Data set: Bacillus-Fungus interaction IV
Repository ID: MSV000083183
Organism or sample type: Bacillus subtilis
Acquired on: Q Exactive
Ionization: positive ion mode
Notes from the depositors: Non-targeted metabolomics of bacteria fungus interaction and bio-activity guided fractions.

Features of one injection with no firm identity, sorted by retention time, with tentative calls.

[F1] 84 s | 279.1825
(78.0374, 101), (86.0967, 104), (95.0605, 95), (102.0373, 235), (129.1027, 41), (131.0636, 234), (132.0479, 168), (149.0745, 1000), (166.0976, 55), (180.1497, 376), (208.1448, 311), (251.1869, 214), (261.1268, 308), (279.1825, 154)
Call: Best ion formula, uncertain: C14H23N4O2+. Another ion of the same compound would help confirm this. Much of the strong signal is not assigned to this ion.

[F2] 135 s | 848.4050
(86.0966, 108) C5H12N+, (136.0759, 57) C8H10NO+, (171.1127, 76) C8H15N2O2+, (181.0977, 68) C9H13N2O2+, (199.1083, 74) C9H15N2O3+, (209.0929, 31), (245.1135, 1000) C10H17N2O5+, (247.1080, 62) C13H15N2O3+, (265.1182, 214) C13H17N2O4+, (293.1137, 133), (356.1463, 48), (406.1984, 38), (425.2052, 47), (443.2139, 271)
Call: Best ion formula, uncertain: C39H58N7O14+. Likely class: Polypeptides.

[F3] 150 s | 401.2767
(86.0966, 726) C5H12N+, (129.1023, 102) C6H13N2O+, (132.1021, 59) C6H14NO2+, (143.1178, 69) C7H15N2O+, (169.1337, 206) C9H17N2O+, (171.1131, 55) C8H15N2O2+, (185.1650, 517) C10H21N2O+, (188.0707, 168) C11H10NO2+, (189.1231, 85) C8H17N2O3+, (197.1290, 187) C10H17N2O2+, (205.0975, 148) C11H13N2O2+, (213.1598, 226) C11H21N2O2+, (270.1821, 55) C13H24N3O3+, (302.1501, 1000)
Call: Ion C19H37N4O5+, likely [M+H]+ of C19H36N4O5; structure open. Likely class: Polypeptides.

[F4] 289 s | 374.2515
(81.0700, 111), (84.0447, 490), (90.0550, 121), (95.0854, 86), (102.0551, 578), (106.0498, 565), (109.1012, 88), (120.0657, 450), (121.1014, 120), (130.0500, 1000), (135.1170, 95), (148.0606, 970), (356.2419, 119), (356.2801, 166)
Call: Mass differences fit H2O to 356.2419. Small ions: 148.0606 C5H10NO4+, 135.1170 C10H15+, 130.0500 C5H8NO3+, 121.1014 C9H13+, 120.0657 C4H10NO3+, 109.1012 C8H13+, 106.0498 C3H8NO3+, 102.0551 C4H8NO2+, 95.0854 C7H11+, 90.0550 C3H8NO2+, 84.0447 C4H6NO+, 81.0700 C6H9+.

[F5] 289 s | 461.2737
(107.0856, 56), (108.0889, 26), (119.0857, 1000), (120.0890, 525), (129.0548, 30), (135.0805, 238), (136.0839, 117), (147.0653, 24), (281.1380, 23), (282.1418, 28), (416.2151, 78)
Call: Small ions: 135.0805 C9H11O+, 119.0857 C9H11+, 107.0856 C8H11+.

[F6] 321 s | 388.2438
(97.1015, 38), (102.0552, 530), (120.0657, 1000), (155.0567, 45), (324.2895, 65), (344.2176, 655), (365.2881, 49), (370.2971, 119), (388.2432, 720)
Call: Small ions: 120.0657 C4H10NO3+, 102.0552 C4H8NO2+. Formula candidates: C18H34N3O6+ (73% of fragment height).

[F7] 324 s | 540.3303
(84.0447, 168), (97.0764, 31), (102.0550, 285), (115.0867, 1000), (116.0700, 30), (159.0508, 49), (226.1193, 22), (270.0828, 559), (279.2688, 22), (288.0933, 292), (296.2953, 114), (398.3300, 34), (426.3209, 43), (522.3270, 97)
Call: Small ions: 115.0867 C5H11N2O+, 102.0550 C4H8NO2+, 84.0447 C4H6NO+.

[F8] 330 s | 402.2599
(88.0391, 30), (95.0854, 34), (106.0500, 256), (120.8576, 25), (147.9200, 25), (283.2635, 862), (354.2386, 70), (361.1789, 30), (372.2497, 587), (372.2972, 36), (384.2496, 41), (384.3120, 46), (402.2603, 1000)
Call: Mass differences fit CH2O to 372.2497. Formula candidates: C19H36N3O6+ (77% of fragment height). If right, neutral C19H35N3O6, [M+H]+. Assuming C19H36N3O6+: fragment formulas: 384.2496 C19H34N3O5+, 372.2497 C18H34N3O5+, 354.2386 C18H32N3O4+, 283.2635 C18H35O2+, 106.0500 C3H8NO3+.

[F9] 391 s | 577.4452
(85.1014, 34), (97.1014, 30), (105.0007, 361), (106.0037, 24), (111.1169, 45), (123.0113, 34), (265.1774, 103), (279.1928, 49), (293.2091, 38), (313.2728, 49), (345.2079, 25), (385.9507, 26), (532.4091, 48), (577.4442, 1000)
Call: Small ions: 111.1169 C8H15+, 97.1014 C7H13+, 85.1014 C6H13+.

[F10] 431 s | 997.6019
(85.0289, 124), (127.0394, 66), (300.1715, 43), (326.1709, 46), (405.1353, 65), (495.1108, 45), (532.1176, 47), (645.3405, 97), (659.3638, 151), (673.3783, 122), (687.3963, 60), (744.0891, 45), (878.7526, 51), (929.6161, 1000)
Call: Small ions: 127.0394 C6H7O3+, 85.0289 C4H5O2+.
